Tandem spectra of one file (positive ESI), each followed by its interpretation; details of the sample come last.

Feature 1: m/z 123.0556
[78.0343, 357] [C5H4N+ (loss of CH3NO)] [79.0368, 51] [80.0504, 1000] [C5H6N+ (loss of HNCO)] [96.0454, 225] [C5H6NO+ (loss of HCN)] [106.0453, 72] [123.0565, 474] [precursor]
Call: [M+H]+ of C6H6N2O, probably Nicotinamide, NC(=O)c1cccnc1. (p = 0.90). Observed at 20 s.
Ranked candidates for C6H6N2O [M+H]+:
- Nicotinamide, NC(=O)c1cccnc1 (0.90)
- not listed (0.10)

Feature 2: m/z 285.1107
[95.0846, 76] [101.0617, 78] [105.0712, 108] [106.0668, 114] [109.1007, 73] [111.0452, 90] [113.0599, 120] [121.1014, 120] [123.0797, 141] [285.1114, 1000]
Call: Best ion formula, uncertain: C15H18NaO4+. Observed at 251 s.

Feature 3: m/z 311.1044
[120.0457, 52] [C7H6NO+ (loss of C10H9NO3)] [132.0446, 30] [146.0245, 1000] [147.0291, 64] [165.0674, 117] [177.0659, 110] [C9H9N2O2+ (loss of C8H6O2)] [224.0715, 82] [C14H10NO2+ (loss of C3H5NO2)] [252.0650, 44] [C15H10NO3+ (loss of C2H5NO)] [261.9897, 49] [278.9950, 35]
Call: Tentatively Cyclopenol, CN1C(=O)c2ccccc2N=C(O)C12OC2c1cccc(O)c1 or a related isomer (C17H14N2O4, [M+H]+). (p = 0.63). Observed at 190 s.
Ranked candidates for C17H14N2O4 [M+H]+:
- Cyclopenol, CN1C(=O)c2ccccc2N=C(O)C12OC2c1cccc(O)c1 (0.48)
- CN1C(=O)c2ccccc2NC(=O)C12OC2c1ccc(O)cc1 (in silico) (0.03)
- not listed (0.49)

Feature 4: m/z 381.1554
[157.1014, 280] [C12H13+] [183.1175, 269] [C14H15+ (loss of C5H10O8)] [185.1333, 253] [C14H17+ (loss of C5H8O8)] [211.1127, 331] [C15H15O+ (loss of C4H10O7)] [213.1282, 478] [C15H17O+ (loss of C4H8O7)] [229.1227, 564] [C15H17O2+ (loss of C4H8O6)] [239.1072, 372] [C16H15O2+ (loss of C3H10O6)] [241.1231, 283] [C16H17O2+ (loss of C3H8O6)] [257.1178, 1000] [C16H17O3+ (loss of C3H8O5)] [285.1126, 456] [C17H17O4+ (loss of C2H8O4)]
Call: Likely formula C19H24O8 ([M+H]+, ion C19H25O8+). (p = 0.79). Observed at 235 s.

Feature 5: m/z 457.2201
[123.0411, 128] [137.0583, 66] [193.0825, 67] [209.0773, 74] [220.0724, 64] [C12H12O4+•] [225.1046, 61] [237.1083, 66] [255.1173, 60] [267.1180, 77] [457.2198, 1000] [precursor]
Call: Best ion formula, uncertain: C24H34NaO7+. A better scan would help confirm this. (p = 0.72). Observed at 219 s.

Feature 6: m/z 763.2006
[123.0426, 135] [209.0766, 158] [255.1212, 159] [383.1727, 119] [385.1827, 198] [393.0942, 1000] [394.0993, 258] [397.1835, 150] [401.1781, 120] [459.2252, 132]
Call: Best ion formula, uncertain: C40H36NaO14+. Observed at 231 s.

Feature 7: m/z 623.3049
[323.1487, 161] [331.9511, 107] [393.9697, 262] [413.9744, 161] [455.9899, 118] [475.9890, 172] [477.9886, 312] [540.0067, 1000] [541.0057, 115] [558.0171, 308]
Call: Best ion formula, uncertain: C30H48NaO12+. A better scan would help confirm this. Observed at 248 s.

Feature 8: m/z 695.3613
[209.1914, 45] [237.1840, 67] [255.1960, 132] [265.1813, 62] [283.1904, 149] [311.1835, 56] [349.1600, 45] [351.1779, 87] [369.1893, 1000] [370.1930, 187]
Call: Formula candidates: C34H56NaO13+ 0.12. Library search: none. Observed at 263 s.

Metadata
Acquired on: impact HD
Preparation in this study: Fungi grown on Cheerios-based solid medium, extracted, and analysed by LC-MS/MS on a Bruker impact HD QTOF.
Run type: medium control
Medium: Cheerios-based medium
Material: fungal culture extract
Data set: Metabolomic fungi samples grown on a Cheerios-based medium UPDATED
